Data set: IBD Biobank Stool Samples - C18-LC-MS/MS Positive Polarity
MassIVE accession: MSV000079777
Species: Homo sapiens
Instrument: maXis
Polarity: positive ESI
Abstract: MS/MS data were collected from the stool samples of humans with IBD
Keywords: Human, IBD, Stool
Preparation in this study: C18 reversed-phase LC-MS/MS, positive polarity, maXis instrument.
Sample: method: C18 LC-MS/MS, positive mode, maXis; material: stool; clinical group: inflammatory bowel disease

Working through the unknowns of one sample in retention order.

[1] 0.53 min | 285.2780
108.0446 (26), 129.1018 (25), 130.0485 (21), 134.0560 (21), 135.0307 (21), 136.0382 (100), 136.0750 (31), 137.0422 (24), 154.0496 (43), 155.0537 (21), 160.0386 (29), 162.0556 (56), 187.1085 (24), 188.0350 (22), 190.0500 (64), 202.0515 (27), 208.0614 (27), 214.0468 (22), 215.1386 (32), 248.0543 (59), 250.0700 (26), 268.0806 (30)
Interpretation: No confident match or formula.

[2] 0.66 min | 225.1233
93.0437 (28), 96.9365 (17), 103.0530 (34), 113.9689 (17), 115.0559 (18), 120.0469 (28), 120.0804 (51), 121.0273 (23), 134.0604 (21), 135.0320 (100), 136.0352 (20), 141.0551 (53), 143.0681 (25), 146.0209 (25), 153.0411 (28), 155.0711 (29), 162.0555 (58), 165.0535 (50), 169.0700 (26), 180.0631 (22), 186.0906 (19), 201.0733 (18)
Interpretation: Neutral losses: C3H9NO2 to 134.0604. Best ion formula, uncertain: C11H17N2O3+. Confidence 0.66.

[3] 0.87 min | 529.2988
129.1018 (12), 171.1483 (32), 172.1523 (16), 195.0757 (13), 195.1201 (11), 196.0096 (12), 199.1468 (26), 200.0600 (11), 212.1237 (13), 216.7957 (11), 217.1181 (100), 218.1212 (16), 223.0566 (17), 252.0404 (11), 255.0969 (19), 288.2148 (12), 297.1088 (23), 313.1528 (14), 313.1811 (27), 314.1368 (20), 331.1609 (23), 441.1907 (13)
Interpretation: Ion C23H41N6O8+, likely [M+H]+ of C23H40N6O8; structure open. Class: Polypeptides. A better scan would help confirm this. Confidence 0.84.
Ranked candidates for C23H40N6O8 [M+H]+: 0.11 CC(C)C(N)C(=O)NC(C(=O)NC(CC(N)=O)C(=O)N1CCCC1C(=O)NC(C(=O)O)C(C)O)C(C)C (in silico); 0.89 other

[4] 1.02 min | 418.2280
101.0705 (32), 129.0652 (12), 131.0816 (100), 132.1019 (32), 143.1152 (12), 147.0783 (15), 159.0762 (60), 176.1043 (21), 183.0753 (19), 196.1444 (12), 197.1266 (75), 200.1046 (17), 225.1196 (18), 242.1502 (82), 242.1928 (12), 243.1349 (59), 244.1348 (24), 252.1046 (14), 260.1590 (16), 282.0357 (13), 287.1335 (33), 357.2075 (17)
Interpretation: Small ions: 101.0705 C4H9N2O+.

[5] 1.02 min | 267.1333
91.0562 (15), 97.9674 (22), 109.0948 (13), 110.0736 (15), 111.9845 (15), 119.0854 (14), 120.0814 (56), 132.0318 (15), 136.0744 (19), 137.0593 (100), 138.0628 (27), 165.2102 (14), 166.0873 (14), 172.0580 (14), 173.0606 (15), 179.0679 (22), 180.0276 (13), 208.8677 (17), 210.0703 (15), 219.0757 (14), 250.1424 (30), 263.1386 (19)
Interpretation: Best ion formula, uncertain: C13H19N2O4+. A better scan would help confirm this. Some main peaks are unassigned, so the spectrum may be mixed.

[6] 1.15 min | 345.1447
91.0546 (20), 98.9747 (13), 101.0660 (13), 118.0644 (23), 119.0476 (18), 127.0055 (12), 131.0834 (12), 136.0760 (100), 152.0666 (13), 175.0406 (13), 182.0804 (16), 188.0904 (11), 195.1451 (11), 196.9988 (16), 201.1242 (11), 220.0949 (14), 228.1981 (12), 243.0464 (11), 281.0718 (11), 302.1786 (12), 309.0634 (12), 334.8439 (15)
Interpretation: [M+H]+ of C18H20N2O5; a weak lead is Tyr-Tyr, NC(Cc1ccc(O)cc1)C(=O)NC(Cc1ccc(O)cc1)C(=O)O or something close to it. A better scan would help confirm this. Confidence 0.65.
Ranked candidates for C18H20N2O5 [M+H]+: 0.17 Tyr-Tyr, NC(Cc1ccc(O)cc1)C(=O)NC(Cc1ccc(O)cc1)C(=O)O; 0.83 other

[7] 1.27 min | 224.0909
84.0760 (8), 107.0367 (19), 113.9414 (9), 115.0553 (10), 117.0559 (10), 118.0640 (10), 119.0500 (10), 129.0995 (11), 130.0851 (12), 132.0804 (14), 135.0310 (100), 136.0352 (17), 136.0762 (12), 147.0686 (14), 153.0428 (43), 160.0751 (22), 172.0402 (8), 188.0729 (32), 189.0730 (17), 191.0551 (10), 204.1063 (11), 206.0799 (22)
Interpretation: Neutral losses: H2O to 206.0799, CH2O2 + H2O to 160.0751. Ion C11H14NO4+, likely [M+H]+ of C11H13NO4; structure open. Confidence 0.78.
Ranked candidates for C11H13NO4 [M+H]+: 0.15 4-hydroxy-3-[[(2S)-oxetan-2-yl]methylamino]benzoic acid, O=C(O)c1ccc(O)c(NCC2CCO2)c1; 0.04 CCC1(O)CC(=O)OCc2c1cc[nH]c2=O; 0.81 other

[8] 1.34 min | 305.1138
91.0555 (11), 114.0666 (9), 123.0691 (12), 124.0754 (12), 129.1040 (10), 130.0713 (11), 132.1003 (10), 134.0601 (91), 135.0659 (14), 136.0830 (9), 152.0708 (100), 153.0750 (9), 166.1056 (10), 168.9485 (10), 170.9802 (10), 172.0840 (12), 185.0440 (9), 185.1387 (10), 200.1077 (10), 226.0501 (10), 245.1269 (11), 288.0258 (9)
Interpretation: Small ions: 152.0708 C8H10NO2+. Tentative formulas, best first: C15H17N2O5+ 0.11.

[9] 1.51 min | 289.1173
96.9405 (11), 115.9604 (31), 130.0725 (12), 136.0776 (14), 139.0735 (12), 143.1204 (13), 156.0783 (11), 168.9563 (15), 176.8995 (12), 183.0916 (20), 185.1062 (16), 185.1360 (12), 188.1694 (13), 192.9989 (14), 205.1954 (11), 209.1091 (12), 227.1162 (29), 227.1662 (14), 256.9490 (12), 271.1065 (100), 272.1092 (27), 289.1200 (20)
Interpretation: Neutral losses: H2O to 271.1065. Ion C15H17N2O4+, likely [M+H]+ of C15H16N2O4; structure open. Some main peaks are unassigned, so the spectrum may be mixed.

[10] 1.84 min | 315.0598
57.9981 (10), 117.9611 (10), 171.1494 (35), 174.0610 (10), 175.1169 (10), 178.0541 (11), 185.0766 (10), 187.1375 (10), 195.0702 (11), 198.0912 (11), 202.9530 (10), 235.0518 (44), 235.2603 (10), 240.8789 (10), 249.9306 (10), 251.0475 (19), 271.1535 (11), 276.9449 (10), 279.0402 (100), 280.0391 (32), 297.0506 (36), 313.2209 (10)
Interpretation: Neutral losses: H2O to 297.0506. Best ion formula, uncertain: C15H11N2O6+.

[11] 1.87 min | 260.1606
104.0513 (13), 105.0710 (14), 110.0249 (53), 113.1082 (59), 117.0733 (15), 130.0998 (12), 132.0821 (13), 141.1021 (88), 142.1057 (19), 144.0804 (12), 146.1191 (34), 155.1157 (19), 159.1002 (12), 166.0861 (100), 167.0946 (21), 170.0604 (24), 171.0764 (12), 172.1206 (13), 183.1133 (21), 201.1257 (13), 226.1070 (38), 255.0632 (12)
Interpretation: Small ions: 113.1082 C6H13N2+. Tentative formulas, best first: C11H22N3O4+ 0.12.

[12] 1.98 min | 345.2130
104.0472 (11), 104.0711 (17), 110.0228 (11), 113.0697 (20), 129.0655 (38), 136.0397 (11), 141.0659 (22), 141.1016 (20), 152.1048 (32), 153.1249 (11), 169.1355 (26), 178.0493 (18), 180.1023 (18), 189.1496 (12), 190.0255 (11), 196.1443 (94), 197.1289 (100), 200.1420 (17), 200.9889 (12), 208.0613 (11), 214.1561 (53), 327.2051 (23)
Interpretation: Small ions: 110.0228 C5H4NO2+, 104.0711 C4H10NO2+. Tentative formulas, best first: C15H29N4O5+ 0.16.

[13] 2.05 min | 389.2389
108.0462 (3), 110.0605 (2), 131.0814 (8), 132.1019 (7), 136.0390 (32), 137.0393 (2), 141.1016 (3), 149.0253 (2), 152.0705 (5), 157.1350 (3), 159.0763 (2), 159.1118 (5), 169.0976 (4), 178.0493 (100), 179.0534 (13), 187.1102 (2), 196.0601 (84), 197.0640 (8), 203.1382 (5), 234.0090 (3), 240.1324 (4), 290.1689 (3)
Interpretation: Best ion formula, uncertain: C17H33N4O6+. A better scan would help confirm this. Confidence 0.59.

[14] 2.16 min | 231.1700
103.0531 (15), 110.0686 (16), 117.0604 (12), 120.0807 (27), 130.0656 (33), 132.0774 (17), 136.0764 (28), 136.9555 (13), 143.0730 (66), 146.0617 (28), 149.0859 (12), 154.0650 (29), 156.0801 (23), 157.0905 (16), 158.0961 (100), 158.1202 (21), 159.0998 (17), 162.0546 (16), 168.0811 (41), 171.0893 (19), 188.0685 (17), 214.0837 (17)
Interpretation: Best ion formula, uncertain: C11H23N2O3+. The call may need more than this one scan. Some main peaks are unassigned, so the spectrum may be mixed.

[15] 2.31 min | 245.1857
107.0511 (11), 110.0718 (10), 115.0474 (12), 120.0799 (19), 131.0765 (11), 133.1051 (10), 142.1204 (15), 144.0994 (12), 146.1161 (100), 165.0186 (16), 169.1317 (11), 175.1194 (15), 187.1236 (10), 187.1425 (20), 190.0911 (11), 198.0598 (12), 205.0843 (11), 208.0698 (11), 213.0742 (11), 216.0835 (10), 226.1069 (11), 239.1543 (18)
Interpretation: Best ion formula, uncertain: C12H25N2O3+. Some main peaks are unassigned, so the spectrum may be mixed.
